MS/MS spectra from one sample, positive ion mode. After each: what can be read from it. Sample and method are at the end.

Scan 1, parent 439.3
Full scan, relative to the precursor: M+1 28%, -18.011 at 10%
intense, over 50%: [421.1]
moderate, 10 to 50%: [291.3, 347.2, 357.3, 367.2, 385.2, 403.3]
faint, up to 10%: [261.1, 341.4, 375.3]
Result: Ion formula probably C24H39O7+. This spectrum alone may not be enough to confirm it. Retention time: 5178 s. Collision energy 35.

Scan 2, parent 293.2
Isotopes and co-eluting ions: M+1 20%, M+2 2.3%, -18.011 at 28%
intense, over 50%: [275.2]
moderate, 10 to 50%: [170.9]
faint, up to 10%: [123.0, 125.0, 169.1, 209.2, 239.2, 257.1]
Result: Ion formula probably C18H29O3+. This spectrum alone may not be enough to confirm it. Retention time: 5230 s. Collision energy 35.

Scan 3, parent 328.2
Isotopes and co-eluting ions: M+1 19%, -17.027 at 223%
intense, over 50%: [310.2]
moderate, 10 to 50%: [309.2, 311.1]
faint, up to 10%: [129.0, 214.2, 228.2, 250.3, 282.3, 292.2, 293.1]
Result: Ion formula probably C18H34NO4+. This spectrum alone may not be enough to confirm it. Retention time: 5185 s. Collision energy 35.

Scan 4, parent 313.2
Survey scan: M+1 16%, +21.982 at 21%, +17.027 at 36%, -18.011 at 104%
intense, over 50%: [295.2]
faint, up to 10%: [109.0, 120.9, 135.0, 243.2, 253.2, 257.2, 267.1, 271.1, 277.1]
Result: Ion formula probably C18H33O4+. This spectrum alone may not be enough to confirm it. Retention time: 4694 s. Collision energy 35.

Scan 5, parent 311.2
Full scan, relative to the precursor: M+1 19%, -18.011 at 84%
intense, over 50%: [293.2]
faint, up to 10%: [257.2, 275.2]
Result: Ion formula probably C18H31O4+. This spectrum alone may not be enough to confirm it. Retention time: 5084 s. Collision energy 35.

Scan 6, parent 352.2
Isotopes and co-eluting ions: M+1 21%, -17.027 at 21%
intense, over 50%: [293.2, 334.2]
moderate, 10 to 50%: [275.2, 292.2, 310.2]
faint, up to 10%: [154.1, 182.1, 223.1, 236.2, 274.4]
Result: Ion formula probably C20H34NO4+. This spectrum alone may not be enough to confirm it. Retention time: 5098 s. Collision energy 35.

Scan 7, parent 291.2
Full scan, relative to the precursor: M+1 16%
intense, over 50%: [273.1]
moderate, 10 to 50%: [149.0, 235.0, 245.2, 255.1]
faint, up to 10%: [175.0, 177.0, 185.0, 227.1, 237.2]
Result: Ion formula probably C18H27O3+. This spectrum alone may not be enough to confirm it. Retention time: 4728 s. Collision energy 35.

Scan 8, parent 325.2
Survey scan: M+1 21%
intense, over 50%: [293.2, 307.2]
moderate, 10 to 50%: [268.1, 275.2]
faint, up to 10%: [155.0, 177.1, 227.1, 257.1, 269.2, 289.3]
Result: Ion formula probably C19H33O4+. This spectrum alone may not be enough to confirm it. Retention time: 4842 s. Collision energy 35.

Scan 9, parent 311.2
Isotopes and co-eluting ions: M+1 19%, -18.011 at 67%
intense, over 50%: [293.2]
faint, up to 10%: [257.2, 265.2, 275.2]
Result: Ion formula probably C18H31O4+. This spectrum alone may not be enough to confirm it. Retention time: 4975 s. Collision energy 35.

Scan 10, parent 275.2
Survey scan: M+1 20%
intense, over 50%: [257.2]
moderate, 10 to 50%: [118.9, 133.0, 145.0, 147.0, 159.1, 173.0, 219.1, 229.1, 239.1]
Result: Ion formula probably C18H27O2+. This spectrum alone may not be enough to confirm it. Retention time: 5205 s. Collision energy 35.

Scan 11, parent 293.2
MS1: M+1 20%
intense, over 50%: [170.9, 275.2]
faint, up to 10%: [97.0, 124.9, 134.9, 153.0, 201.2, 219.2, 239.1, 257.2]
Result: Ion formula probably C18H29O3+. This spectrum alone may not be enough to confirm it. Retention time: 4746 s. Collision energy 35.

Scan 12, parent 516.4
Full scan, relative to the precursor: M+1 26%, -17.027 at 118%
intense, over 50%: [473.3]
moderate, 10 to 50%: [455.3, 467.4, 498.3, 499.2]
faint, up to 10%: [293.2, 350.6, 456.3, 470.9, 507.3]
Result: Ion formula probably C27H50NO8+. This spectrum alone may not be enough to confirm it. Retention time: 4781 s. Collision energy 35.

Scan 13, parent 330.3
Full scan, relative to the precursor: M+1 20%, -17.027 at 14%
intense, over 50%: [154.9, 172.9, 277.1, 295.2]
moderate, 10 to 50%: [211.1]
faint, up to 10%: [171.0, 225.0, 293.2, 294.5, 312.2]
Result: Ion formula probably C18H36NO4+. This spectrum alone may not be enough to confirm it. Retention time: 4750 s. Collision energy 35.

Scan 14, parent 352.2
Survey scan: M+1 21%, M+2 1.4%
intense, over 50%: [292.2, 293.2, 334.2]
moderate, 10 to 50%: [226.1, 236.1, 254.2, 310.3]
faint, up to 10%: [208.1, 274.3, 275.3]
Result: Ion formula probably C20H34NO4+. This spectrum alone may not be enough to confirm it. Retention time: 5062 s. Collision energy 35.

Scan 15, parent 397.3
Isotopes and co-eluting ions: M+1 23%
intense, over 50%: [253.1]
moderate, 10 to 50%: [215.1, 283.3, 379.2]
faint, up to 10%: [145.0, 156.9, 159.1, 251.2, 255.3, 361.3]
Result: Ion formula probably C27H41O2+. This spectrum alone may not be enough to confirm it. Retention time: 4816 s. Collision energy 35.

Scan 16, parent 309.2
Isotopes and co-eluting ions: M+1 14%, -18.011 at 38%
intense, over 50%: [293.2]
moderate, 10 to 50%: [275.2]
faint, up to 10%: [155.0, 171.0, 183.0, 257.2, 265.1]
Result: Ion formula probably C18H29O4+. This spectrum alone may not be enough to confirm it. Retention time: 4895 s. Collision energy 35.

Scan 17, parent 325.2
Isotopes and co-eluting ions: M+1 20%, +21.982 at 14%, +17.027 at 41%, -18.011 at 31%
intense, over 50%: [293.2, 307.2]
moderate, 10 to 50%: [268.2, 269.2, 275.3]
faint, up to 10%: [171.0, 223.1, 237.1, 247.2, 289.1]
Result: Ion formula probably C19H33O4+. This spectrum alone may not be enough to confirm it. Retention time: 5205 s. Collision energy 35.

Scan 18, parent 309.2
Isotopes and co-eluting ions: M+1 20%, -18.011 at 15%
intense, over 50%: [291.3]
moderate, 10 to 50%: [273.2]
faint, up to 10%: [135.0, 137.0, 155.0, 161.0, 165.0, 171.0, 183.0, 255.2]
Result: Ion formula probably C18H29O4+. This spectrum alone may not be enough to confirm it. Retention time: 4755 s. Collision energy 35.

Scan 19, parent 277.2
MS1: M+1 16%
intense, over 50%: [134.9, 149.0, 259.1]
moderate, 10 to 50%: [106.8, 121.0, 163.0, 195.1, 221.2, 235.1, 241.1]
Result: Ion formula probably C18H29O2+. This spectrum alone may not be enough to confirm it. Retention time: 5076 s. Collision energy 35.

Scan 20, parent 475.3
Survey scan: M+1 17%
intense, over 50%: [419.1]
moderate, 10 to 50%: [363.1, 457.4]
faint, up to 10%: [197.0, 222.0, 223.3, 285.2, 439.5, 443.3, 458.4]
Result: Ion formula probably C28H44O4P+. This spectrum alone may not be enough to confirm it. Retention time: 5131 s. Collision energy 35.

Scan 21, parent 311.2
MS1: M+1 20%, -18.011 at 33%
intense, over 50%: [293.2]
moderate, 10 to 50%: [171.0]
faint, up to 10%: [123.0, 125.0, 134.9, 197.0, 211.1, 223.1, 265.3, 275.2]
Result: Ion formula probably C18H31O4+. This spectrum alone may not be enough to confirm it. Retention time: 4854 s. Collision energy 35.

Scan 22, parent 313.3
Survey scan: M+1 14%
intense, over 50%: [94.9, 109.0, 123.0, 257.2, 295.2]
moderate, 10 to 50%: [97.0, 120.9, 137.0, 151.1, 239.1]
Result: Ion formula probably C19H37O3+. This spectrum alone may not be enough to confirm it. Retention time: 5051 s. Collision energy 35.

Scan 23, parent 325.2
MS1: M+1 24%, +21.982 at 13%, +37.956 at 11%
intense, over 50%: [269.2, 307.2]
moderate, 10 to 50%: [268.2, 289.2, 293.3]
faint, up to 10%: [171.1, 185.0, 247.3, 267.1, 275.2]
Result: Ion formula probably C19H33O4+. This spectrum alone may not be enough to confirm it. Retention time: 5144 s. Collision energy 35.

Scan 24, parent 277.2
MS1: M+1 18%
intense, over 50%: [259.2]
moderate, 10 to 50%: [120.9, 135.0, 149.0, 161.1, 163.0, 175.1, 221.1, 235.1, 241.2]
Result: Ion formula probably C18H29O2+. This spectrum alone may not be enough to confirm it. Retention time: 4751 s. Collision energy 35.

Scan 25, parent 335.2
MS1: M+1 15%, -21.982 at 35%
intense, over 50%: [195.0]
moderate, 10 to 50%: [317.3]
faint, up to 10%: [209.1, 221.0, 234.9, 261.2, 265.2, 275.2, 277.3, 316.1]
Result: Ion formula probably C20H31O4+. This spectrum alone may not be enough to confirm it. Retention time: 4750 s. Collision energy 35.

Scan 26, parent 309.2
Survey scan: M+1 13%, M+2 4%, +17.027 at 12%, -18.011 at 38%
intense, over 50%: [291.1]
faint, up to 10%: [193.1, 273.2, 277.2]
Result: Ion formula probably C18H29O4+. This spectrum alone may not be enough to confirm it. Retention time: 4980 s. Collision energy 35.

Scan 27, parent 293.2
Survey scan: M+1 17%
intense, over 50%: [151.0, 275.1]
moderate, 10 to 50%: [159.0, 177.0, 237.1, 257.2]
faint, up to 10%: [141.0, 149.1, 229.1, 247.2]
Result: Ion formula probably C18H29O3+. This spectrum alone may not be enough to confirm it. Retention time: 4927 s. Collision energy 35.

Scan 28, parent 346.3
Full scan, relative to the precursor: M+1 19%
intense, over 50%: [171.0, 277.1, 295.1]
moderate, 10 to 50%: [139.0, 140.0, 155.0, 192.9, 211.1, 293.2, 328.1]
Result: Ion formula probably C18H36NO5+. This spectrum alone may not be enough to confirm it. Retention time: 4851 s. Collision energy 35.

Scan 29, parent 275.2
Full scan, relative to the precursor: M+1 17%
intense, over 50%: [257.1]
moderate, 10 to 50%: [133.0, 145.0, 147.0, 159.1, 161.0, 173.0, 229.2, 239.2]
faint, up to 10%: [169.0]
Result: Ion formula probably C18H27O2+. This spectrum alone may not be enough to confirm it. Retention time: 5226 s. Collision energy 35.

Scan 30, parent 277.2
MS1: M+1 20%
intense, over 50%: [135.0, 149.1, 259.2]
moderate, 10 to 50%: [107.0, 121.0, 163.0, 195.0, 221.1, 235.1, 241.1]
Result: Ion formula probably C18H29O2+. This spectrum alone may not be enough to confirm it. Retention time: 5011 s. Collision energy 35.

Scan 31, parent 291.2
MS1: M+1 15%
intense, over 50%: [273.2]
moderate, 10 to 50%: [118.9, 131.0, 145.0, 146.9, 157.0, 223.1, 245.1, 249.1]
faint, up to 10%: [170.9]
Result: Ion formula probably C18H27O3+. This spectrum alone may not be enough to confirm it. Retention time: 4891 s. Collision energy 35.

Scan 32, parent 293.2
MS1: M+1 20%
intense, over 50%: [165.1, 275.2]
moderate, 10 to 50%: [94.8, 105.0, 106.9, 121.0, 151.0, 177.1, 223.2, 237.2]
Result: Ion formula probably C18H29O3+. This spectrum alone may not be enough to confirm it. Retention time: 4962 s. Collision energy 35.

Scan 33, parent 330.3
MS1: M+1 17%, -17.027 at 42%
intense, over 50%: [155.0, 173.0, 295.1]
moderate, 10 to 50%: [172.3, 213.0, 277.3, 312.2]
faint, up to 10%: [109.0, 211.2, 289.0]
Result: Ion formula probably C18H36NO4+. This spectrum alone may not be enough to confirm it. Retention time: 4834 s. Collision energy 35.

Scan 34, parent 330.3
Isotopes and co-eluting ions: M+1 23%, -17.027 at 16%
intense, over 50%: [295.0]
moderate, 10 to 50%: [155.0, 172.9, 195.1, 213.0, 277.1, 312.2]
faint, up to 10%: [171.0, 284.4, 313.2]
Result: Ion formula probably C18H36NO4+. This spectrum alone may not be enough to confirm it. Retention time: 4773 s. Collision energy 35.

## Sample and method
The study covers: Daucus carota, Capsicum annuum, Malus pumila, Brassica oleracea var. italica
MS platform: LTQ-FT (Thermo Fisher Scientific)
Sample: isolate: KDRI2022_SE62_KP006; tissue: fruit; organism: Solanum melongena
Study: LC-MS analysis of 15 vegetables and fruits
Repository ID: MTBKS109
